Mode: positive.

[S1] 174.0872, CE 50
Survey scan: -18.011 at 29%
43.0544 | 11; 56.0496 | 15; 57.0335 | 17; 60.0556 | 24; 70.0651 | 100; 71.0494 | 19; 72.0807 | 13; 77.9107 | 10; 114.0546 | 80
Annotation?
[M+H]+ of C6H11N3O3; best candidate, uncertain: 2-oxoarginine, N=C(N)NCCCC(=O)C(=O)O. Likely class: Carboxylic acids and derivatives. (p = 0.67). Elutes at 483 s.
Chance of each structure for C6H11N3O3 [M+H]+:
2-oxoarginine, N=C(N)NCCCC(=O)C(=O)O, p=67%
other, p=33%
Annotated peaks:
43.0544 C3H7+ (loss of C3H5N3O3)
56.0496 C3H6N+ (loss of C3H6N2O3)
57.0335 C3H5O+ (loss of C3H7N3O2)
70.0651 C4H8N+ (loss of C2H4N2O3)
71.0494 C4H7O+ (loss of C2H5N3O2)
72.0807 C4H10N+ (loss of C2H2N2O3)
114.0546 C5H8NO2+ (loss of CH4N2O)

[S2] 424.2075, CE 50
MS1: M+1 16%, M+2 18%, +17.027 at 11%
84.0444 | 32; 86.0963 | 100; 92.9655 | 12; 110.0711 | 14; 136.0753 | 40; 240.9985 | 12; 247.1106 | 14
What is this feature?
[M+H]+ of C20H29N3O7; a weak lead is Leu-Tyr-Glu, CC(C)CC(N)C(=O)NC(Cc1ccc(O)cc1)C(=O)NC(CCC(=O)O)C(=O)O or something close to it. (p = 0.52). Elutes at 482 s.
Annotated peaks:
84.0444 C4H6NO+
86.0963 C5H12N+
110.0711 C5H8N3+
136.0753 C8H10NO+
247.1106 C18H15O+ (loss of C2H15N3O6)

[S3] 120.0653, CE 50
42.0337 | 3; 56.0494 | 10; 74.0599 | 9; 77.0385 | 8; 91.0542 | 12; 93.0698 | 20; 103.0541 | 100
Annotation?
The ion is C4H10NO3+. The spectrum may be mixed. Elutes at 481 s.

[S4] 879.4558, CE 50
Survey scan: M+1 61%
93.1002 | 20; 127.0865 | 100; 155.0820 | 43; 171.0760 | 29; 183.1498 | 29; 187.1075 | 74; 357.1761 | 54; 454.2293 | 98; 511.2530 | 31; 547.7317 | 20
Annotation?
Ion formula probably C39H63N10O13+. (p = 0.68). Elutes at 483 s.
Annotated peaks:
127.0865 C6H11N2O+
155.0820 C7H11N2O2+
171.0760 C7H11N2O3+
183.1498 C10H19N2O+
187.1075 C8H15N2O3+

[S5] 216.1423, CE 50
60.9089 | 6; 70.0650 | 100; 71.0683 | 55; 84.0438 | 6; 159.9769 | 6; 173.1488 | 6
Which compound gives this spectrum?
[M+H]+ of C10H18N2O3; probably H-Pro-Val-OH, CC(C)C(NC(=O)C1CCCN1)C(=O)O or a near isomer. Likely class: Carboxylic acids and derivatives. The selected precursor is its M+1 isotope peak. (p = 0.73). Elutes at 482 s.

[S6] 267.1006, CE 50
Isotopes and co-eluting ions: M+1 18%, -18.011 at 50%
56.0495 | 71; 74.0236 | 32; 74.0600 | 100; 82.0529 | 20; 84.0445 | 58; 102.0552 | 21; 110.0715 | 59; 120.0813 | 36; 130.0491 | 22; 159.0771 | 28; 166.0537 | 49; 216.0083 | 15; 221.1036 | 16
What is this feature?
C9H19N2O5S+; most likely C9H18N2O5S as [M+H]+. No structure assigned. (p = 0.90). Elutes at 484 s.
Annotated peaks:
56.0495 C3H6N+
74.0236 C2H4NO2+ (loss of C7H15NO3S)
74.0600 C3H8NO+ (loss of C6H11NO4S)
84.0445 C4H6NO+ (loss of C5H13NO4S)
102.0552 C4H8NO2+ (loss of C5H11NO3S)
120.0813 C8H10N+ (loss of CH9NO5S)
130.0491 C5H8NO3+ (loss of C4H11NO2S)
159.0771 C6H11N2O3+ (loss of C3H8O2S)
166.0537 C5H12NO3S+ (loss of C4H7NO2)

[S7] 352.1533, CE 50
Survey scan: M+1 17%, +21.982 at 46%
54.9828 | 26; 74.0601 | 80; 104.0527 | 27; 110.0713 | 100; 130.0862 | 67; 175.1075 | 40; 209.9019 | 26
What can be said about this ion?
C13H26N3O6S+; most likely C13H25N3O6S as [M+H]+. No structure assigned. This scan alone may not settle the call. (p = 0.90). Elutes at 482 s.
Chance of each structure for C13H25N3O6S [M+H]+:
Thr-Thr-Met, CSCCC(NC(=O)C(NC(=O)C(N)C(C)O)C(C)O)C(=O)O, p=47%
other, p=53%
Annotated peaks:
74.0601 C3H8NO+
104.0527 C4H10NS+
110.0713 C5H8N3+
130.0862 C6H12NO2+
175.1075 C7H15N2O3+ (loss of C6H11NO3S)

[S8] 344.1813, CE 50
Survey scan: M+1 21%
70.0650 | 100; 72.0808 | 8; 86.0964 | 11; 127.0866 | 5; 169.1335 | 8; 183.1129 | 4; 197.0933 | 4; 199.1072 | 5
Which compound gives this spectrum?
[M+H]+ of C15H25N3O6; a weak lead is Pro-Glu-Val, CC(C)C(NC(=O)C(CCC(=O)O)NC(=O)C1CCCN1)C(=O)O or something close to it. (p = 0.56). Elutes at 485 s.
Chance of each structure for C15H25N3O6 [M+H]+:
Pro-Glu-Val, CC(C)C(NC(=O)C(CCC(=O)O)NC(=O)C1CCCN1)C(=O)O, p=56%
other, p=44%
Annotated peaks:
70.0650 C4H8N+
72.0808 C4H10N+
86.0964 C5H12N+
127.0866 C6H11N2O+
169.1335 C9H17N2O+ (loss of C6H9NO5)
199.1072 C9H15N2O3+ (loss of C6H11NO3)

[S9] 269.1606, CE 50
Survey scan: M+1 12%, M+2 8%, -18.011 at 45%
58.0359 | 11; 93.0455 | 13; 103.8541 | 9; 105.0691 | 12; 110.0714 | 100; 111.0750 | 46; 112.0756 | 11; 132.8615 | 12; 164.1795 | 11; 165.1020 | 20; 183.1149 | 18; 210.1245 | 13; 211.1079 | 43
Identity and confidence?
Ion formula probably C12H21N4O3+. (p = 0.64). Elutes at 483 s.
Annotated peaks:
93.0455 C5H5N2+ (loss of C7H16N2O3)
105.0691 C8H9+ (loss of C4H12N4O3)
110.0714 C5H8N3+ (loss of C7H13NO3)
165.1020 C9H13N2O+ (loss of C3H8N2O2)
211.1079 C10H15N2O3+ (loss of C2H6N2)

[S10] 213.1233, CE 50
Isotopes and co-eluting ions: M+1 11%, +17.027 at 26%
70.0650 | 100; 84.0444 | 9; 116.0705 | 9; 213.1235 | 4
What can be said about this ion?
[M+H]+ of C10H16N2O3; a weak lead is Pro-Pro, O=C(O)C1CCCN1C(=O)C1CCCN1 or something close to it. Likely class: Carboxylic acids and derivatives. (p = 0.67). Elutes at 482 s.
Chance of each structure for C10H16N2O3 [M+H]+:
Pro-Pro, O=C(O)C1CCCN1C(=O)C1CCCN1, p=67%
other, p=33%
Annotated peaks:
70.0650 C4H8N+ (loss of C6H9NO3)
84.0444 C4H6NO+ (loss of C6H11NO2)
116.0705 C5H10NO2+ (loss of C5H7NO)
213.1235 C10H17N2O3+ precursor

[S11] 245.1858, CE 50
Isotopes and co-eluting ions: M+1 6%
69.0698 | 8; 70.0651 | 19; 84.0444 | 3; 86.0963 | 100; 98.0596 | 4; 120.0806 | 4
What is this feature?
[M+H]+ of C12H24N2O3; a weak lead is H-Leu-Ile-OH, CCC(C)C(NC(=O)C(N)CC(C)C)C(=O)O or something close to it. (p = 0.57). Elutes at 483 s.
Annotated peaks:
69.0698 C5H9+ (loss of C7H16N2O3)
70.0651 C4H8N+ (loss of C8H17NO3)
86.0963 C5H12N+ (loss of C7H13NO3)

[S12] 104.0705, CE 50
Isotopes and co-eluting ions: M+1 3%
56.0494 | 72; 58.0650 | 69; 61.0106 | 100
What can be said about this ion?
C4H10NO2+; most likely C4H9NO2 as [M+H]+. No structure assigned. (p = 0.84). Elutes at 482 s.
Chance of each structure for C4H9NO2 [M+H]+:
(3-aminooxetan-3-yl)methanol, NC1(CO)COC1, p=11%
other, p=89%
Annotated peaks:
56.0494 C3H6N+ (loss of CH4O2)
58.0650 C3H8N+ (loss of CH2O2)

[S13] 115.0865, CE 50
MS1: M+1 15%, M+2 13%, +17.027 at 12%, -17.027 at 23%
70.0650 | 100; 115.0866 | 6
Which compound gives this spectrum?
C5H11N2O+; most likely C5H10N2O as [M+H]+. No structure assigned. (p = 0.83). Elutes at 482 s.
Chance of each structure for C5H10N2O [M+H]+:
prolinamide, NC(=O)C1CCCN1, p=32%
other, p=68%
Annotated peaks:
70.0650 C4H8N+ (loss of CH3NO)
115.0866 C5H11N2O+ precursor

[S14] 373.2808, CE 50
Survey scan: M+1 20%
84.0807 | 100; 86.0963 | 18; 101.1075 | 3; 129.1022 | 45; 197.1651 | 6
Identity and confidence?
[M+H]+ of C18H36N4O4; a weak lead is Leu-Lys-Leu, CC(C)CC(N)C(=O)NC(CCCCN)C(=O)NC(CC(C)C)C(=O)O or something close to it. (p = 0.53). Elutes at 482 s.
Annotated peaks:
84.0807 C5H10N+
86.0963 C5H12N+
129.1022 C6H13N2O+
197.1651 C11H21N2O+ (loss of C7H16N2O3)

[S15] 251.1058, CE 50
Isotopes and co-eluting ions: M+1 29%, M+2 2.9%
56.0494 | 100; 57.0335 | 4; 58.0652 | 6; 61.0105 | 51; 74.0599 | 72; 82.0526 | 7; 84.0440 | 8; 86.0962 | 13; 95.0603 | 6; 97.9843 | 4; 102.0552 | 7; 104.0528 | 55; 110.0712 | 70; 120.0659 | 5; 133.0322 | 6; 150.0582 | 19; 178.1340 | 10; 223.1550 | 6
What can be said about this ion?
Small ions: 110.0712 C5H8N3+, 102.0552 C4H8NO2+, 95.0603 C5H7N2+, 86.0962 C5H12N+, 84.0440 C4H6NO+, 74.0599 C3H8NO+, 58.0652 C3H8N+, 56.0494 C3H6N+. Commonly read as 110.0712 (histidine immonium), though other structures fit. Elutes at 485 s.

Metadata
Mass spectrometer: Thermo Orbitrap Exploris 240
Run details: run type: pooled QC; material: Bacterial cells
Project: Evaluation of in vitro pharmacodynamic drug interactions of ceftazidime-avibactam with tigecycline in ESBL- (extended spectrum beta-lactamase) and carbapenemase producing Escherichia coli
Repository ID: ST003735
